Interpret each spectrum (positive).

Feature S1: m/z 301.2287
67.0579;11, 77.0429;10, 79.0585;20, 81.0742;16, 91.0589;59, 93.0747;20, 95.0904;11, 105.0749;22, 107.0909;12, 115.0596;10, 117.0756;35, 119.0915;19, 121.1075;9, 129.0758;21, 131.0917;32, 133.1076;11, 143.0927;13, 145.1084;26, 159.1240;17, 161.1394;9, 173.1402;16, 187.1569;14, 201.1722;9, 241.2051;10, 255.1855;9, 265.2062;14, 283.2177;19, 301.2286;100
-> Precursor loses H2O to 283.2177. RT 15.1 min.

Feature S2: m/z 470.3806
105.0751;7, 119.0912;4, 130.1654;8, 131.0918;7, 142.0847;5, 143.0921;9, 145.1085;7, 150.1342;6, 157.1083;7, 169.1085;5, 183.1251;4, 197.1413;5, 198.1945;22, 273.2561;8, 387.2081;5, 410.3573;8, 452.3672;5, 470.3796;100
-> Fragments with one fitting formula: 169.1085 C7H13N4O+, 157.1083 C6H13N4O+, 145.1085 C5H13N4O+, 143.0921 C5H11N4O+. RT 15.0 min.

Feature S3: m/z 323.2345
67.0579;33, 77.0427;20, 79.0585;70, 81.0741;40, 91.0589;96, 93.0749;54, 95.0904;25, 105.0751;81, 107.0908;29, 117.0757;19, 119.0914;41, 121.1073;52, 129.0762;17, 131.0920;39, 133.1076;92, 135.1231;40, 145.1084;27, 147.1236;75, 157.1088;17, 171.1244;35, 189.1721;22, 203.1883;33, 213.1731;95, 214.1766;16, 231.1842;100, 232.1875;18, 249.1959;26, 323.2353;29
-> Unassigned. RT 14.9 min.

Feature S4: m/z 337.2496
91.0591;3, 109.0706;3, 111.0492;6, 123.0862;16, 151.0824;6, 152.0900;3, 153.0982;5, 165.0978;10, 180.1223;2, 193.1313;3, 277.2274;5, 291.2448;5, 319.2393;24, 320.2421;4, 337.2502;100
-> Ion formula probably C19H33N2O3+. RT 14.8 min.

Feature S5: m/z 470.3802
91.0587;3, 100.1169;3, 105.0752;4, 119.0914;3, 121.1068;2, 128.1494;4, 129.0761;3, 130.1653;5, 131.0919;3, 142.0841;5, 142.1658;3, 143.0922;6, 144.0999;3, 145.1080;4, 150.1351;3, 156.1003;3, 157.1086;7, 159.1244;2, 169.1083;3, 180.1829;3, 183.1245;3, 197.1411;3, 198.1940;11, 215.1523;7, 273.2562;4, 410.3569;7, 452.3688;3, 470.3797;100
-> Precursor loses H2O to 452.3688. Fragments with one fitting formula: 169.1083 C7H13N4O+, 157.1086 C6H13N4O+, 145.1080 C5H13N4O+, 143.0922 C5H11N4O+. RT 14.7 min.

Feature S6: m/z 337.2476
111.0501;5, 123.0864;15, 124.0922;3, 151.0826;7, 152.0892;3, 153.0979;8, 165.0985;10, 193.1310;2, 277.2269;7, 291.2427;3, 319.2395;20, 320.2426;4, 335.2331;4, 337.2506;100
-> Ion formula probably C19H33N2O3+. RT 14.7 min.

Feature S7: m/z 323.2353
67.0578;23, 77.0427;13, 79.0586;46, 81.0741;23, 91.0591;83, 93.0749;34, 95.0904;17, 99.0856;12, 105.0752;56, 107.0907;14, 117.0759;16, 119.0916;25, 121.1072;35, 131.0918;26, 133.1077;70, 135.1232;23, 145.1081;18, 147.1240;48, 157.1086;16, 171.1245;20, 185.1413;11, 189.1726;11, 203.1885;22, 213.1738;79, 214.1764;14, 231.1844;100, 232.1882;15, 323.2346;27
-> No annotation. RT 13.6 min.

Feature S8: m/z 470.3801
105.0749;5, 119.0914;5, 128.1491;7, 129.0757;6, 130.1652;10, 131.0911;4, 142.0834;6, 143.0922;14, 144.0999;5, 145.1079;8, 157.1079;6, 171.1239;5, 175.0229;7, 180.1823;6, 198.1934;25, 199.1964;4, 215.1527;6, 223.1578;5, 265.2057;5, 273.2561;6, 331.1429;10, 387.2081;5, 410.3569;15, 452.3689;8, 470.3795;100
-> Precursor loses H2O to 452.3689. Fragments with one fitting formula: 171.1239 C7H15N4O+, 157.1079 C6H13N4O+, 145.1079 C5H13N4O+, 143.0922 C5H11N4O+. RT 15.0 min.

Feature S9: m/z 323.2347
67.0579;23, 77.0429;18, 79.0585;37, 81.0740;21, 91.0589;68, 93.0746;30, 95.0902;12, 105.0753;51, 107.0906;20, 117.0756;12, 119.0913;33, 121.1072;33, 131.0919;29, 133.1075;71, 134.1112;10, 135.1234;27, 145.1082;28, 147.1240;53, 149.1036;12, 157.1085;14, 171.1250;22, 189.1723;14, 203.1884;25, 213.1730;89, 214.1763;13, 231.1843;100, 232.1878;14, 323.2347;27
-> Unknown. RT 13.6 min.

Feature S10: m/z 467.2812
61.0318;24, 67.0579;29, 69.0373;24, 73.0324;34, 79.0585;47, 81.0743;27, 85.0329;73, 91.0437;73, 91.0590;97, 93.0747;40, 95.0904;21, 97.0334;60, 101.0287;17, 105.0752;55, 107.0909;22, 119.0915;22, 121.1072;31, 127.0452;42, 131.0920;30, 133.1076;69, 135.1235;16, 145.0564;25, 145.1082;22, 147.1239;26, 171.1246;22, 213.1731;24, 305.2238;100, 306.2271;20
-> Fragments with one fitting formula: 147.1239 C5H15N4O+, 145.1082 C5H13N4O+. RT 13.4 min.

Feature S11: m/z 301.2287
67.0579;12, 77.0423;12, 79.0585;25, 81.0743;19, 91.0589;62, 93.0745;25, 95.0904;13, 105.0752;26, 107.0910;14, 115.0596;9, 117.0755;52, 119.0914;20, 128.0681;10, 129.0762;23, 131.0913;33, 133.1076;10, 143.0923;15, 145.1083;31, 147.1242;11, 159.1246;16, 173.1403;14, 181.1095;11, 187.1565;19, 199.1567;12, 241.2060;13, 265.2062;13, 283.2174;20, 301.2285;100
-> Precursor loses H2O to 283.2174. RT 14.9 min.

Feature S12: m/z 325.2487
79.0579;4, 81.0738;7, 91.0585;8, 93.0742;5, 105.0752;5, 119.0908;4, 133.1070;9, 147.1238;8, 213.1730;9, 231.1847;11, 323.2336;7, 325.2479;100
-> Ion formula probably C18H33N2O3+. RT 13.7 min.

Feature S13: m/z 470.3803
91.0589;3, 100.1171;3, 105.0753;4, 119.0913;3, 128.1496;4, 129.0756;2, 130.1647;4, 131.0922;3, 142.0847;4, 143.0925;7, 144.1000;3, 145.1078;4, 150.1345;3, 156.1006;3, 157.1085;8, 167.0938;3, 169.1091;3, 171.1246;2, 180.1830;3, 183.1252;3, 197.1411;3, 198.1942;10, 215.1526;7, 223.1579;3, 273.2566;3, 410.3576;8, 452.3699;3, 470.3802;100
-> Precursor loses H2O to 452.3699, C2H4O2 to 410.3576. Fragments with one fitting formula: 157.1085 C6H13N4O+, 145.1078 C5H13N4O+, 143.0925 C5H11N4O+. RT 14.7 min.

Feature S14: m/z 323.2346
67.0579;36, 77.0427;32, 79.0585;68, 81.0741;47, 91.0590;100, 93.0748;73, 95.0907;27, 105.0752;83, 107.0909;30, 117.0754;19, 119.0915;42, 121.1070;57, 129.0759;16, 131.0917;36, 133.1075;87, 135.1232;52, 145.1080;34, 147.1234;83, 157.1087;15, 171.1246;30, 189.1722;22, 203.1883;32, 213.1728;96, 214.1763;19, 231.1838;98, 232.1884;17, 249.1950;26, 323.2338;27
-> No confident match or formula. RT 14.9 min.

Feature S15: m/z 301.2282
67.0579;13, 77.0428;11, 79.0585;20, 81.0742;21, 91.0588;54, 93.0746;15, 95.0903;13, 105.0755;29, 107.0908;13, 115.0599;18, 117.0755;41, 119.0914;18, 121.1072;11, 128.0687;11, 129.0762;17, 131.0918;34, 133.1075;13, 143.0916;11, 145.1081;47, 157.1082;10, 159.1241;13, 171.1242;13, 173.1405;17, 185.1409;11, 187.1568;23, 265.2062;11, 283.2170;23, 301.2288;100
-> Precursor loses H2O to 283.2170, 2 H2O to 265.2062. RT 14.9 min.

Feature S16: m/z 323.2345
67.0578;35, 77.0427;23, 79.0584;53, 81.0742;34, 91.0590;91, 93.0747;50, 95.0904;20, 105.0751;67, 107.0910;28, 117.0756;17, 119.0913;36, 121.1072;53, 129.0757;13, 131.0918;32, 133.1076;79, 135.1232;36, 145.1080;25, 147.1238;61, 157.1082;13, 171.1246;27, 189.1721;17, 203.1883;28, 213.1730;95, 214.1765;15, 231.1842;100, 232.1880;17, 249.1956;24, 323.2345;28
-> No confident match or formula. RT 13.4 min.

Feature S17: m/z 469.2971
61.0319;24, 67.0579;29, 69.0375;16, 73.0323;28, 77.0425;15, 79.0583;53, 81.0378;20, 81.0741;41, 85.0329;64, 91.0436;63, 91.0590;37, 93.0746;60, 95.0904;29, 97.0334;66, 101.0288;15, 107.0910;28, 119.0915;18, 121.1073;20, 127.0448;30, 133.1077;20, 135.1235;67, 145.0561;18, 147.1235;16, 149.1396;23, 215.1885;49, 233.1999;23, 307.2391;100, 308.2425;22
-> Fragments with one fitting formula: 149.1396 C5H17N4O+, 147.1235 C5H15N4O+. RT 14.0 min.

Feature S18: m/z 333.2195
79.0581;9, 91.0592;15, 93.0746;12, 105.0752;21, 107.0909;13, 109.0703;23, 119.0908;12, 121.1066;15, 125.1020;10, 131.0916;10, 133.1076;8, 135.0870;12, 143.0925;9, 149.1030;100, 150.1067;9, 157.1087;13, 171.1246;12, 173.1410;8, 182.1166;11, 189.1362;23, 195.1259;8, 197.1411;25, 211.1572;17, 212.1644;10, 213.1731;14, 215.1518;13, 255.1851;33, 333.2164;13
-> No confident match or formula. RT 13.7 min.

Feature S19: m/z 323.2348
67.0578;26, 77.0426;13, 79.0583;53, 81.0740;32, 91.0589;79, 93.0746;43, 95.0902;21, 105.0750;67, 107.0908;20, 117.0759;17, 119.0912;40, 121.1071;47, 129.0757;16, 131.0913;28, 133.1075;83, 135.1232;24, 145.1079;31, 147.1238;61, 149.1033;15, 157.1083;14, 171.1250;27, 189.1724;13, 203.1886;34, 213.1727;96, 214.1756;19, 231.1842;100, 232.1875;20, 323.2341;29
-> No confident match or formula. RT 15.1 min.

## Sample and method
Source: Pseudo-nitzschia multistriata
Acquired on: Bruker Daltonics maXis series
Medium: artificial sea water
Material: cell pellet endo-metabolites
Dataset: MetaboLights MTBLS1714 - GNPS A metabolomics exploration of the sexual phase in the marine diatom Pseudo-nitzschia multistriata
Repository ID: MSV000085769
